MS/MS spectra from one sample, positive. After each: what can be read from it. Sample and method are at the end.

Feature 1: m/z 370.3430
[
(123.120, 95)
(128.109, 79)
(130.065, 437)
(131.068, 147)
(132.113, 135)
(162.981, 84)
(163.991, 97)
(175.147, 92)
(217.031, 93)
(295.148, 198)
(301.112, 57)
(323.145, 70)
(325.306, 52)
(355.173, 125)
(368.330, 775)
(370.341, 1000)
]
Low-mass fragments fit 132.113 C5H14N3O+, 130.065 C9H8N+. Possible markers: 130.065 (indole methylene). No confident formula. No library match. Observed at 501 s.

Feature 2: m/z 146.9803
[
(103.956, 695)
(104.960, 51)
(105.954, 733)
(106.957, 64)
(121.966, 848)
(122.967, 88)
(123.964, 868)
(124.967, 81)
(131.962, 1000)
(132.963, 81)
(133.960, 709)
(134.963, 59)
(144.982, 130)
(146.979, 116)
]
Reads as inorganic or metal-containing ion. (p = 0.80). Observed at 473 s.

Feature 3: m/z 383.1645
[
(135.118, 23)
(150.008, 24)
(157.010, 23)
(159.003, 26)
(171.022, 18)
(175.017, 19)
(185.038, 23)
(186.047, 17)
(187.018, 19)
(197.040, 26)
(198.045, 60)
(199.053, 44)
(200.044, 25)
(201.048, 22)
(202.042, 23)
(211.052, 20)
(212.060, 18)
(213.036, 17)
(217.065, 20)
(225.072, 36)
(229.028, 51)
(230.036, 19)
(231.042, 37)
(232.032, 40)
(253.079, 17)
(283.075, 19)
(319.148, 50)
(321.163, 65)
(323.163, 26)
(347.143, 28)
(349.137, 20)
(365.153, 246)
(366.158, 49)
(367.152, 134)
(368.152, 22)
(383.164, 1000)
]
Mass differences fit H2O to 365.153, 2 H2O to 347.143, CH2O2 + H2O to 319.148. No confident formula. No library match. Observed at 416 s.

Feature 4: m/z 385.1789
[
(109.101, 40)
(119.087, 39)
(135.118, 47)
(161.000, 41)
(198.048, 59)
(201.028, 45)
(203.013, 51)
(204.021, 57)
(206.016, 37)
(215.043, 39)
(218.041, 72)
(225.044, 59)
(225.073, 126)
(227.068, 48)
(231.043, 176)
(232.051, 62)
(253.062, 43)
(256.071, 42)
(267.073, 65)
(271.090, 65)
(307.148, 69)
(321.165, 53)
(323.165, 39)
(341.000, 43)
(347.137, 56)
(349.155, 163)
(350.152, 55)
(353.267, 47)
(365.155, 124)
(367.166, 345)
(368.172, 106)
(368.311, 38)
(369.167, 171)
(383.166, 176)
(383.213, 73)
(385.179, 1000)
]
Mass differences fit H2O to 367.166. Low-mass fragments fit 109.101 C8H13+. No confident formula. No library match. Observed at 434 s.

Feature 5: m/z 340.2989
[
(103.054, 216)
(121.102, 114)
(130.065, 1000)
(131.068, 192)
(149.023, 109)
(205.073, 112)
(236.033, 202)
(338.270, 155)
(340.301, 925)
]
Low-mass fragments fit 130.065 C9H8N+, 103.054 C8H7+. Possible markers: 130.065 (indole methylene). Tentative formulas, best first: C24H38N+, score 0.45. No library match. Observed at 417 s.

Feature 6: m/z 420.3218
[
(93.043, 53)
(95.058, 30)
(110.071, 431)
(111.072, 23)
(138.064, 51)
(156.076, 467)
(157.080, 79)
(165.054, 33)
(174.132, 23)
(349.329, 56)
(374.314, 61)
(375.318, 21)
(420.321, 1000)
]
Ion formula probably C24H42N3O3+. This scan alone may not settle the call. (p = 0.56). Observed at 409 s.
Assigned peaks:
110.071 C5H8N3+
156.076 C6H10N3O2+
165.054 C9H9O3+
420.321 C24H42N3O3+ precursor

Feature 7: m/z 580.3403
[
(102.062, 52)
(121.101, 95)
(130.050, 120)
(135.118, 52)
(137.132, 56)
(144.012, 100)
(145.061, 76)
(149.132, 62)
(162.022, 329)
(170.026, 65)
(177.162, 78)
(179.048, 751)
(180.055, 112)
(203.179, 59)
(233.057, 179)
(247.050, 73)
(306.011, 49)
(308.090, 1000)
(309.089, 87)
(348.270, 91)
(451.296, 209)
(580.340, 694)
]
Tentatively CC(C)=CCCC(C)=CCCC(C)=CCCC(C)=CCSCC(NC(=O)CCC(N)C(=O)O)C(=O)NCC(=O)O or a related isomer (C30H49N3O6S, [M+H]+). Class: Carboxylic acids and derivatives. (p = 0.62). Observed at 401 s.
Candidates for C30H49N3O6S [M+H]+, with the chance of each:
0.62 CC(C)=CCCC(C)=CCCC(C)=CCCC(C)=CCSCC(NC(=O)CCC(N)C(=O)O)C(=O)NCC(=O)O
0.09 CC(C)=CCCC(C)=CCCC(C)=CCCC(C)=CCNC(CCC(=O)NC(CS)C(=O)NCC(=O)O)C(=O)O
0.29 other
Assigned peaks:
121.101 C9H13+
130.050 C5H8NO3+
137.132 C10H17+
144.012 C5H6NO2S+
145.061 C5H9N2O3+
149.132 C11H17+
162.022 C5H8NO3S+
170.026 C7H8NO2S+
180.055 C11H6N3+
203.179 C15H23+
580.340 C30H50N3O6S+ precursor

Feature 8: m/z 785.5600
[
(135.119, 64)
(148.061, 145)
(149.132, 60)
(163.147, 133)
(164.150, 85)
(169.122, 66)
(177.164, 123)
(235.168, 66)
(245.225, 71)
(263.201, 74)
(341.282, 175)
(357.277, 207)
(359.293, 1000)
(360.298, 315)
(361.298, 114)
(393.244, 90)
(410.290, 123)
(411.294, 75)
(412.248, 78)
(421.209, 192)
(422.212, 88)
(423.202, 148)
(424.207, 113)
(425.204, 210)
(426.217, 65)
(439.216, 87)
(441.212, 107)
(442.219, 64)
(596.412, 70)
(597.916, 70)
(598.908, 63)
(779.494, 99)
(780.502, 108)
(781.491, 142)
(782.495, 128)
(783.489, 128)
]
Low-mass fragments fit 163.147 C12H19+, 149.132 C11H17+. No confident formula. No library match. Observed at 466 s.

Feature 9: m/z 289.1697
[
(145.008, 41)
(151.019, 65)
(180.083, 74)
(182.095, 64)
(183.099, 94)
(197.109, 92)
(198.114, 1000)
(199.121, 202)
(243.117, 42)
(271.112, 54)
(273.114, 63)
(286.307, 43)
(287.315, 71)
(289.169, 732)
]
Tentative formulas, best first: C20H21N2+, score 0.56. Top candidate: [M+H]+ of C20H20N2. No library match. Observed at 493 s.

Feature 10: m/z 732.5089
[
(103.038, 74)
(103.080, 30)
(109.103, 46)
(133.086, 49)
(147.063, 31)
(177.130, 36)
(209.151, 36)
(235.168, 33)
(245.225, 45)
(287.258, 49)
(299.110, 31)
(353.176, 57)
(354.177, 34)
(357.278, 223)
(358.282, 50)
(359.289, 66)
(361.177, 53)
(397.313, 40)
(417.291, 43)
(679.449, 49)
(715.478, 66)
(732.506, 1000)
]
Low-mass fragments fit 133.086 C6H13O3+, 103.038 C4H7O3+. Possible markers: 133.086 (polyethylene glycol unit). No confident formula. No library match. Observed at 454 s.

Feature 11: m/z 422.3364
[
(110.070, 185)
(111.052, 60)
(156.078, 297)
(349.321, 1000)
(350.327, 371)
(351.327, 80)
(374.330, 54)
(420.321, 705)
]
Tentative formulas, best first: C24H44N3O3+, score 0.21. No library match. Observed at 407 s.

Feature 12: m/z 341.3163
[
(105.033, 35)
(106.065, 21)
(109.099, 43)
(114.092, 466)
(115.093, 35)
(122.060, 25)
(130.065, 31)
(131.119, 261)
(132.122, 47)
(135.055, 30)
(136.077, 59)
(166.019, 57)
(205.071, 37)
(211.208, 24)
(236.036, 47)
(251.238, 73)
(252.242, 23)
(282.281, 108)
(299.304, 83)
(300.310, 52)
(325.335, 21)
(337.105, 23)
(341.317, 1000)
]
Low-mass fragments fit 130.065 C9H8N+, 114.092 C6H12NO+. No confident formula. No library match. Observed at 441 s.

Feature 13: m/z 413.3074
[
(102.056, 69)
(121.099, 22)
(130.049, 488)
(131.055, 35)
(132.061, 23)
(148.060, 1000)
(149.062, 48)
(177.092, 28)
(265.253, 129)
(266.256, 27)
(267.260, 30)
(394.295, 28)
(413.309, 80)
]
Low-mass fragments fit 130.049 C5H8NO3+, 102.056 C4H8NO2+. No confident formula. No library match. Observed at 508 s.

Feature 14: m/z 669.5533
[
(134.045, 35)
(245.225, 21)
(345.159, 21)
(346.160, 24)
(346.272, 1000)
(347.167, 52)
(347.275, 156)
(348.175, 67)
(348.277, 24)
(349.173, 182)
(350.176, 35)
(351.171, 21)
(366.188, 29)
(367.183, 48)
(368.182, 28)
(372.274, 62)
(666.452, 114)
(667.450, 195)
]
Ion formula probably C40H74N2NaO4+. Another ion of the same compound would help confirm this. (p = 0.64). Observed at 485 s.

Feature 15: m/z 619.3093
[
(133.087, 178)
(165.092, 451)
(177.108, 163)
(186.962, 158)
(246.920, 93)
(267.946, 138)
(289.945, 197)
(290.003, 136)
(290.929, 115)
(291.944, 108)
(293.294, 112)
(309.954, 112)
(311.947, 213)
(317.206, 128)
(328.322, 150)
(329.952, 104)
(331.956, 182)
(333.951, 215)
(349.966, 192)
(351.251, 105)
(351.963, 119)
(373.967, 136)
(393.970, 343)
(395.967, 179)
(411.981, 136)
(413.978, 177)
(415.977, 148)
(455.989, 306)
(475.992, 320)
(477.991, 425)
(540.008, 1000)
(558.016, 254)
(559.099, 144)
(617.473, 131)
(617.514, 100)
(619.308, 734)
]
Low-mass fragments fit 165.092 C10H13O2+, 133.087 C6H13O3+. Possible markers: 133.087 (polyethylene glycol unit). No confident formula. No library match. Observed at 443 s.

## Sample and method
Source: Homo sapiens
MS platform: maXis
Study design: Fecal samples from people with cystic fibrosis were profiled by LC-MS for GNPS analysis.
Sample: material: feces; clinical group: cystic fibrosis
Title: CF Fecal study
